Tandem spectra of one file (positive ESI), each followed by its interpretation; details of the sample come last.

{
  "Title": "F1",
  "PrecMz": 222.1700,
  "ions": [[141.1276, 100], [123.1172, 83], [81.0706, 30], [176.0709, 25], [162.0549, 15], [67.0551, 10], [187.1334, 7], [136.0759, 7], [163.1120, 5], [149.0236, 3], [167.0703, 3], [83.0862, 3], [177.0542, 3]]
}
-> C10H24NO4+; most likely C10H20O4 as [M+NH4]+. No structure assigned. Observed at 10.6 min.
Peak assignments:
- 67.0551 C5H7+
- 81.0706 C6H9+
- 123.1172 C9H15+ loss of CH9NO4
- 141.1276 C9H17O+ loss of CH7NO3
- 187.1334 C10H19O3+ loss of H2O + NH3

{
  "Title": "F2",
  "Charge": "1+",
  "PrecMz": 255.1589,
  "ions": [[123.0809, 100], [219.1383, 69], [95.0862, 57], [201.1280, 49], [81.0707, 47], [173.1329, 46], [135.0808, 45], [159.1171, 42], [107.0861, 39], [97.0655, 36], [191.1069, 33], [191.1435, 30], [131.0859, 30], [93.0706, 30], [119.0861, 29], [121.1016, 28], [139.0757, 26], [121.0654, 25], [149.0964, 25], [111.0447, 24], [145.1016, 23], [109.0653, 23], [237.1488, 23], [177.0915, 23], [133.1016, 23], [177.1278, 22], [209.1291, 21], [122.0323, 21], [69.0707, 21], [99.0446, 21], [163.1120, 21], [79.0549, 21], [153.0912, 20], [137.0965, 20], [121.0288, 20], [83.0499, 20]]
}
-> C14H23O4+; most likely C14H22O4 as [M+H]+. No structure assigned. Observed at 10.6 min.
Peak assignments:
- 69.0707 C5H9+
- 79.0549 C6H7+
- 81.0707 C6H9+
- 83.0499 C5H7O+
- 93.0706 C7H9+
- 95.0862 C7H11+
- 97.0655 C6H9O+
- 99.0446 C5H7O2+
- 107.0861 C8H11+
- 109.0653 C7H9O+
- 111.0447 C6H7O2+
- 119.0861 C9H11+
- 121.0288 C7H5O2+
- 121.0654 C8H9O+
- 121.1016 C9H13+
- 123.0809 C8H11O+
- 131.0859 C10H11+
- 133.1016 C10H13+
- 135.0808 C9H11O+
- 137.0965 C9H13O+
- 139.0757 C8H11O2+
- 145.1016 C11H13+
- 149.0964 C10H13O+
- 153.0912 C9H13O2+
- 159.1171 C12H15+ loss of C2H8O4
- 163.1120 C11H15O+ loss of C3H8O3
- 173.1329 C13H17+ loss of CH6O4
- 177.0915 C11H13O2+ loss of C3H10O2
- 177.1278 C12H17O+ loss of C2H6O3
- 191.1069 C12H15O2+ loss of C2H8O2
- 191.1435 C13H19O+ loss of CH2O2 + H2O
- 201.1280 C14H17O+ loss of 3 H2O
- 219.1383 C14H19O2+ loss of 2 H2O
- 237.1488 C14H21O3+ loss of H2O

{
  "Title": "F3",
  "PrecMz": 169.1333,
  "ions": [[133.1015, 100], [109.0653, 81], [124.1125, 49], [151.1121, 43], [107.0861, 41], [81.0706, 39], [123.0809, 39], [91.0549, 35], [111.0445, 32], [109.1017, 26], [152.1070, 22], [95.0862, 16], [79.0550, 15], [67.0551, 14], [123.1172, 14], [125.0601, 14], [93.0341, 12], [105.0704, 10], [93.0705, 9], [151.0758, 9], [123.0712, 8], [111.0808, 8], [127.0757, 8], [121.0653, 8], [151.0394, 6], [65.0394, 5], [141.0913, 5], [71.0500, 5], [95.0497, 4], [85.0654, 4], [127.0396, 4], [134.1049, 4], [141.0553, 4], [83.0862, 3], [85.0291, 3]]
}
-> C9H17N2O+; most likely C9H16N2O as [M+H]+. No structure assigned. Observed at 10.6 min.
Peak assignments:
- 65.0394 C5H5+
- 67.0551 C5H7+
- 71.0500 C4H7O+ loss of C5H10N2
- 79.0550 C6H7+ loss of C3H10N2O
- 81.0706 C6H9+ loss of C3H8N2O
- 85.0654 C5H9O+ loss of C4H8N2
- 91.0549 C7H7+ loss of C2H10N2O
- 93.0705 C7H9+ loss of C2H8N2O
- 95.0497 C6H7O+ loss of C3H10N2
- 95.0862 C7H11+ loss of C2H6N2O
- 105.0704 C8H9+ loss of CH8N2O
- 107.0861 C8H11+ loss of CH6N2O
- 109.0653 C7H9O+ loss of C2H8N2
- 109.1017 C8H13+ loss of CH4N2O
- 111.0808 C7H11O+ loss of C2H6N2
- 123.0809 C8H11O+ loss of CH6N2
- 124.1125 C8H14N+ loss of CH3NO
- 152.1070 C9H14NO+ loss of NH3

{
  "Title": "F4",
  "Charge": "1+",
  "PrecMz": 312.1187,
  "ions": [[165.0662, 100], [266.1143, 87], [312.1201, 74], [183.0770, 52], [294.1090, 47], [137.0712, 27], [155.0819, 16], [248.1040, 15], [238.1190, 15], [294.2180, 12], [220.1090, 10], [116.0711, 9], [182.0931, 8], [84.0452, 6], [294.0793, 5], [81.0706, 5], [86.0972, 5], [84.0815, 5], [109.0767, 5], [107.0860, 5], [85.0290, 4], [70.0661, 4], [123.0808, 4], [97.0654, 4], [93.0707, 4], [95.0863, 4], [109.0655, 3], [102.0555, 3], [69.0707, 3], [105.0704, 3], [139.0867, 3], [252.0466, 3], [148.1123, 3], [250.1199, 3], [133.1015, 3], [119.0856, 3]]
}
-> Neutral losses: H2O to 294.1090, CH2O2 to 266.1143, CH2O2 + H2O to 248.1040, C5H7NO3 to 183.0770. Formula candidates: C13H18N3O6+, score 0.89. Top candidate: [M+H]+ of C13H17N3O6. Under C13H18N3O6+: peaks explained: 294.1090 C13H16N3O5+, 266.1143 C12H16N3O4+, 248.1040 C12H14N3O3+, 238.1190 C11H16N3O3+, 220.1090 C11H14N3O2+, 183.0770 C8H11N2O3+, 182.0931 C8H12N3O2+, 165.0662 C8H9N2O2+, 155.0819 C7H11N2O2+, 137.0712 C7H9N2O+, 123.0808 C8H11O+, 116.0711 C5H10NO2+, 109.0767 C6H9N2+, 107.0860 C8H11+, 86.0972 C5H12N+, 85.0290 C4H5O2+, 84.0815 C5H10N+, 84.0452 C4H6NO+, 81.0706 C6H9+, 70.0661 C4H8N+. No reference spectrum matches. Observed at 10.6 min.

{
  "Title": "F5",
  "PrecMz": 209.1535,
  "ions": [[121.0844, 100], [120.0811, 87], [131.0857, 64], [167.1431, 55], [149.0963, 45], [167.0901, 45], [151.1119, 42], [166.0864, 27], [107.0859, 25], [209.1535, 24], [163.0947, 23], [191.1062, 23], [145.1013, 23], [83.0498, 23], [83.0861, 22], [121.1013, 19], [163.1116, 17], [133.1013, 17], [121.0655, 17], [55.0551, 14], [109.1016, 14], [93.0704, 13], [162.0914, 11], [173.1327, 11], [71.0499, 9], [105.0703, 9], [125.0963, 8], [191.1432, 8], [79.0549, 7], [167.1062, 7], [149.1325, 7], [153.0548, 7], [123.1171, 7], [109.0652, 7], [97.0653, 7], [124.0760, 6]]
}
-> Neutral losses: 2 H2O to 173.1327, C2H2O to 167.1431, C2H6O to 163.1116. By mass alone: 149.1325 C11H17+, 133.1013 C10H13+, 123.1171 C9H15+, 121.1013 C9H13+, 121.0655 C8H9O+, 109.1016 C8H13+, 107.0859 C8H11+, 105.0703 C8H9+, 93.0704 C7H9+, 83.0861 C6H11+, 83.0498 C5H7O+, 79.0549 C6H7+, 71.0499 C4H7O+, 55.0551 C4H7+. No formula scored well. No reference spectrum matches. Observed at 10.6 min.

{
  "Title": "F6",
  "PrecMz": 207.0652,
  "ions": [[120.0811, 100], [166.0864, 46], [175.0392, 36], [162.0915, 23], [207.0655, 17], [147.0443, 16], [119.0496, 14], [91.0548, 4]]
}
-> Neutral losses: CH4O to 175.0392, C2H4O2 to 147.0443. No formula scored well. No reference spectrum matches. Observed at 10.6 min.

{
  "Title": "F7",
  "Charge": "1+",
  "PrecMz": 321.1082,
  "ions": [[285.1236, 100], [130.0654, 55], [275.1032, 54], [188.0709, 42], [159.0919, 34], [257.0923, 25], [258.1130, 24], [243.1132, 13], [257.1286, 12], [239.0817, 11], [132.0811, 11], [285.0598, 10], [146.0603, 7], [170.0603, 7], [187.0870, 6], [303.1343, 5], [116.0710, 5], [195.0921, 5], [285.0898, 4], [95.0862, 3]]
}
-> Composition C15H17N2O6+; not identified further. Likely class: Carboxylic acids and derivatives. Observed at 10.6 min.
Peak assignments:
- 116.0710 C5H10NO2+
- 130.0654 C9H8N+
- 132.0811 C9H10N+
- 146.0603 C9H8NO+
- 159.0919 C10H11N2+
- 170.0603 C11H8NO+
- 187.0870 C11H11N2O+
- 188.0709 C11H10NO2+
- 195.0921 C13H11N2+
- 239.0817 C14H11N2O2+ loss of CH6O4
- 243.1132 C14H15N2O2+ loss of CH2O4
- 257.0923 C14H13N2O3+ loss of CH2O2 + H2O
- 275.1032 C14H15N2O4+ loss of CH2O2
- 285.0898 C15H13N2O4+ loss of 2 H2O

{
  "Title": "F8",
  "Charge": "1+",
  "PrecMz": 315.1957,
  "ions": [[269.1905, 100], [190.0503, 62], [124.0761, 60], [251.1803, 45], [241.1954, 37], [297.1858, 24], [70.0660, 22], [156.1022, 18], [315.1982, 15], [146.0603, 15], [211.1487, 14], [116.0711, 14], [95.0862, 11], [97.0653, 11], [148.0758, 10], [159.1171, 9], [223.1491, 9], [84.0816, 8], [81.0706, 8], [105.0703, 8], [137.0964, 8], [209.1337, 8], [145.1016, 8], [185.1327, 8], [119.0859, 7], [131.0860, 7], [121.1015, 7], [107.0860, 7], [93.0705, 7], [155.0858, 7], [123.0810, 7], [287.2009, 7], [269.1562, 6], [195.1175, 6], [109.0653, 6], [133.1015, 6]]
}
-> Neutral losses: H2O to 297.1858, CH2O2 to 269.1905, CH2O2 + H2O to 251.1803, C2H2O3 to 241.1954. By mass alone: 159.1171 C12H15+, 155.0858 C12H11+, 145.1016 C11H13+, 133.1015 C10H13+, 131.0860 C10H11+, 121.1015 C9H13+, 119.0859 C9H11+, 107.0860 C8H11+, 105.0703 C8H9+, 95.0862 C7H11+, 93.0705 C7H9+, 84.0816 C5H10N+, 81.0706 C6H9+, 70.0660 C4H8N+. Often a marker: 70.0660 (proline immonium); isomers are possible. No formula scored well. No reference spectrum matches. Observed at 10.6 min.

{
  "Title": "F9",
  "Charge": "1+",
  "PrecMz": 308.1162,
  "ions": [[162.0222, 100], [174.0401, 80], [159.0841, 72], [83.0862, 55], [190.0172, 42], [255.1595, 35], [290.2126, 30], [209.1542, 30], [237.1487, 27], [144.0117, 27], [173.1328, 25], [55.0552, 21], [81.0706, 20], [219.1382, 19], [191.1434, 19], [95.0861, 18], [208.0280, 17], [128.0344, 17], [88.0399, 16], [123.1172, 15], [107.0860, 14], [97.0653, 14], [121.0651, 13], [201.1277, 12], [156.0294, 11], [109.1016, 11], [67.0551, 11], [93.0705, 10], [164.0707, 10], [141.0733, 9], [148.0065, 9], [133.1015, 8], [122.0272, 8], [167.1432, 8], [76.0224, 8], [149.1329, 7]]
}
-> Tentative composition C12H22NO6S+. Observed at 10.7 min.
Peak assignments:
- 55.0552 C4H7+
- 67.0551 C5H7+
- 76.0224 C2H6NS+
- 81.0706 C6H9+
- 83.0862 C6H11+
- 88.0399 C3H6NO2+
- 93.0705 C7H9+
- 95.0861 C7H11+
- 97.0653 C6H9O+
- 107.0860 C8H11+
- 109.1016 C8H13+
- 121.0651 C8H9O+
- 122.0272 C3H8NO2S+
- 123.1172 C9H15+
- 128.0344 C5H6NO3+
- 133.1015 C10H13+
- 141.0733 C8H13S+
- 144.0117 C5H6NO2S+
- 148.0065 C4H6NO3S+
- 149.1329 C11H17+
- 156.0294 C6H6NO4+
- 159.0841 C8H15OS+
- 162.0222 C5H8NO3S+
- 164.0707 C9H10NO2+
- 167.1432 C11H19O+
- 174.0401 C6H8NO5+
- 190.0172 C6H8NO4S+
- 208.0280 C6H10NO5S+

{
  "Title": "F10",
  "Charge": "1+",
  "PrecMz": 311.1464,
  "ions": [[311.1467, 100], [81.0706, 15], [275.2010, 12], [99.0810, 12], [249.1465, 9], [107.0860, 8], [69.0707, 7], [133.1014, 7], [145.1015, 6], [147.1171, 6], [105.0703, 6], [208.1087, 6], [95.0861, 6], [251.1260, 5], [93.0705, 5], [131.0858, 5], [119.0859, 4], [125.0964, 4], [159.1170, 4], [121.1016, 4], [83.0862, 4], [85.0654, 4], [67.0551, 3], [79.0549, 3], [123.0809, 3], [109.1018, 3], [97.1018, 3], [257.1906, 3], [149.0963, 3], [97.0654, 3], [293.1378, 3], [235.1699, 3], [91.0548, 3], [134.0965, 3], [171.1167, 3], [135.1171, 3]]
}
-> Neutral losses: H2O to 293.1378, C2H4O2 to 251.1260. By mass alone: 171.1167 C13H15+, 159.1170 C12H15+, 147.1171 C11H15+, 145.1015 C11H13+, 135.1171 C10H15+, 134.0965 C9H12N+, 133.1014 C10H13+, 131.0858 C10H11+, 121.1016 C9H13+, 119.0859 C9H11+, 109.1018 C8H13+, 107.0860 C8H11+, 105.0703 C8H9+, 97.1018 C7H13+, 97.0654 C6H9O+, 95.0861 C7H11+, 93.0705 C7H9+, 91.0548 C7H7+, 85.0654 C5H9O+, 83.0862 C6H11+, 81.0706 C6H9+, 79.0549 C6H7+, 69.0707 C5H9+, 67.0551 C5H7+. Often a marker: 91.0548 (benzyl or tropylium); isomers are possible. No formula scored well. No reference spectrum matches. Observed at 10.7 min.

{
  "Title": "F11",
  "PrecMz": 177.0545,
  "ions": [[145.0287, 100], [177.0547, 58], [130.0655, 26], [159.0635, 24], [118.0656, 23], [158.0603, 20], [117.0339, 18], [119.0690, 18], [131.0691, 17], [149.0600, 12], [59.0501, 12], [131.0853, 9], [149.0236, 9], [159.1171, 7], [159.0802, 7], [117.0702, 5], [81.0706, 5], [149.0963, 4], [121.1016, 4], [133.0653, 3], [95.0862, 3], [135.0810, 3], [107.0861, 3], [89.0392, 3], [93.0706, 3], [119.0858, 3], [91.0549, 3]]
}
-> C10H9O3+; most likely C10H8O3 as [M+H]+. No structure assigned. Observed at 10.7 min.

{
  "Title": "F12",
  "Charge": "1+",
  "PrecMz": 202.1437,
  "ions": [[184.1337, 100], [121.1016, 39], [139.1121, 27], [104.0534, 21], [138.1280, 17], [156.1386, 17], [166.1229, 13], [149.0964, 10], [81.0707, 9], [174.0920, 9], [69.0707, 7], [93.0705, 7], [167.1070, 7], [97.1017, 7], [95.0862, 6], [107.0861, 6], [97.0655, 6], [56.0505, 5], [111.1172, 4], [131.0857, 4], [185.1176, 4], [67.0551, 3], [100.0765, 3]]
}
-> [M+H]+ of C10H19NO3; best candidate, uncertain: 10-amino-10-oxodecanoic acid, NC(=O)CCCCCCCCC(=O)O. Likely class: Fatty Acyls. Observed at 10.7 min.
Possible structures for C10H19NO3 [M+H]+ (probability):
- 0.60 10-amino-10-oxodecanoic acid, NC(=O)CCCCCCCCC(=O)O
- 0.08 8-amino-3,6-dimethyl-8-oxooctanoic acid, CC(CCC(C)CC(=O)O)CC(N)=O
- 0.32 not listed
Peak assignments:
- 56.0505 C3H6N+
- 69.0707 C5H9+
- 81.0707 C6H9+
- 93.0705 C7H9+
- 95.0862 C7H11+
- 97.0655 C6H9O+
- 97.1017 C7H13+
- 107.0861 C8H11+ loss of C2H9NO3
- 111.1172 C8H15+ loss of C2H5NO3
- 121.1016 C9H13+ loss of CH7NO3
- 138.1280 C9H16N+ loss of CH2O2 + H2O
- 139.1121 C9H15O+ loss of CH5NO2
- 149.0964 C10H13O+ loss of 2 H2O + NH3
- 156.1386 C9H18NO+ loss of CH2O2
- 166.1229 C10H16NO+ loss of 2 H2O
- 167.1070 C10H15O2+ loss of H2O + NH3
- 184.1337 C10H18NO2+ loss of H2O

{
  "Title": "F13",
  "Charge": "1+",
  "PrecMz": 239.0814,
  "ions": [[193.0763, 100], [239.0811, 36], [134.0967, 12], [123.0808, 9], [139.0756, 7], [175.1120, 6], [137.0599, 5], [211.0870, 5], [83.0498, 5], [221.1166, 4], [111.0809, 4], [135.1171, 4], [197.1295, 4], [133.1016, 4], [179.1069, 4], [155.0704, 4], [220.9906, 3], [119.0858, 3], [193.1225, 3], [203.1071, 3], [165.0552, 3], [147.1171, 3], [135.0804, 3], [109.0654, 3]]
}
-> C14H11N2O2+; most likely C14H10N2O2 as [M+H]+. No structure assigned. Observed at 10.8 min.
Possible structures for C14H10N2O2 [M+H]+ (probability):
- 0.21 1-phenazinylacetic acid, O=C(O)Cc1cccc2nc3ccccc3nc12
- 0.05 6-methylphenazine-1-carboxylic acid, Cc1cccc2nc3c(C(=O)O)cccc3nc12
- 0.74 not listed
Peak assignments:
- 193.0763 C13H9N2+ loss of CH2O2
- 211.0870 C13H11N2O+ loss of CO
- 239.0811 C14H11N2O2+ precursor

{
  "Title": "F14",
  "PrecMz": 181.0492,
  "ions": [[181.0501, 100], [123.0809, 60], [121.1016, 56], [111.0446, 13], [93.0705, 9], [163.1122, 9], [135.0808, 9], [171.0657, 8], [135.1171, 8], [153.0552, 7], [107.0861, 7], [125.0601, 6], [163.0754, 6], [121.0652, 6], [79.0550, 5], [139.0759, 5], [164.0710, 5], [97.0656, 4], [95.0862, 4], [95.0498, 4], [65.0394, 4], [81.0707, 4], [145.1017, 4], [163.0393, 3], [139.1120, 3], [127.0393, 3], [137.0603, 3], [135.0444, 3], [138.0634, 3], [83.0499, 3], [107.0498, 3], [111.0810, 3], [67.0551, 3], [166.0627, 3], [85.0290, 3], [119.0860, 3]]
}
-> Tentative composition C9H9O4+. Possibly formed in the source. Observed at 10.8 min.

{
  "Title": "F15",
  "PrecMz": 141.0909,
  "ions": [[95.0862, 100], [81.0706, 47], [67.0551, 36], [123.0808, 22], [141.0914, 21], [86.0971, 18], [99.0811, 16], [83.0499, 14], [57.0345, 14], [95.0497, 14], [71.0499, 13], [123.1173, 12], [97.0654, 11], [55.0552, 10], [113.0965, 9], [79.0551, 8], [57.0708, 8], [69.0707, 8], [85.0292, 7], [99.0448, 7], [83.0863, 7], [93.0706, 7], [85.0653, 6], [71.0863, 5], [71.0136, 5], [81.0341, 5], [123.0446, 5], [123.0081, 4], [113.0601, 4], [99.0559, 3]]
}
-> Neutral losses: H2O to 123.0808, C2H2O to 99.0811, CH2O2 to 95.0862, C2H4O2 to 81.0706. By mass alone: 99.0811 C6H11O+, 99.0448 C5H7O2+, 97.0654 C6H9O+, 95.0862 C7H11+, 95.0497 C6H7O+, 93.0706 C7H9+, 85.0292 C4H5O2+, 83.0863 C6H11+, 83.0499 C5H7O+, 81.0706 C6H9+, 81.0341 C5H5O+, 79.0551 C6H7+, 71.0863 C5H11+, 71.0499 C4H7O+, 71.0136 C3H3O2+, 69.0707 C5H9+, 67.0551 C5H7+, 57.0708 C4H9+, 57.0345 C3H5O+, 55.0552 C4H7+. No formula scored well. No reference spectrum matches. Observed at 10.8 min.

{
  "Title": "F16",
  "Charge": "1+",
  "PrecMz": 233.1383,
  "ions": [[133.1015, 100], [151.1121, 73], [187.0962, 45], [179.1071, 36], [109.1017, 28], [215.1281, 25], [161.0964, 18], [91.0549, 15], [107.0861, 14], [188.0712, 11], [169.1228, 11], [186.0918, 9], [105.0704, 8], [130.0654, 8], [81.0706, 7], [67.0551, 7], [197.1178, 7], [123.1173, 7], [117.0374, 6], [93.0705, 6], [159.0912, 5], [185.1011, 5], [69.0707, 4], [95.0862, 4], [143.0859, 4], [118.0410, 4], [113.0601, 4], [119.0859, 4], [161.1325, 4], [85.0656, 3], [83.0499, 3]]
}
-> Tentatively 3-hydroxyundecanedioic acid, O=C(O)CCCCCCCC(O)CC(=O)O or a related isomer (C11H20O5, [M+H]+). Observed at 10.8 min.
Possible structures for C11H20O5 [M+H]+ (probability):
- 0.32 3-hydroxyundecanedioic acid, O=C(O)CCCCCCCC(O)CC(=O)O
- 0.68 not listed
Peak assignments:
- 67.0551 C5H7+
- 69.0707 C5H9+
- 81.0706 C6H9+
- 91.0549 C7H7+
- 93.0705 C7H9+
- 95.0862 C7H11+
- 105.0704 C8H9+
- 107.0861 C8H11+
- 109.1017 C8H13+
- 123.1173 C9H15+
- 133.1015 C10H13+
- 143.0859 C11H11+ loss of H10O5
- 151.1121 C10H15O+ loss of CH6O4
- 161.0964 C11H13O+ loss of H8O4
- 169.1228 C10H17O2+ loss of CH2O2 + H2O
- 179.1071 C11H15O2+ loss of 3 H2O
- 187.0962 C9H15O4+ loss of C2H6O
- 197.1178 C11H17O3+ loss of 2 H2O
- 215.1281 C11H19O4+ loss of H2O

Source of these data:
Sample origin: Mus musculus
Acquired on: Q-Exactive
Study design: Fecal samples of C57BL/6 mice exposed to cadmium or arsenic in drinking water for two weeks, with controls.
Method: nanoLC Q-Exactive positive DDA
Time: 2 weeks exposure
Material: feces
Medium: drinking water
Strain: C57BL/6
Title: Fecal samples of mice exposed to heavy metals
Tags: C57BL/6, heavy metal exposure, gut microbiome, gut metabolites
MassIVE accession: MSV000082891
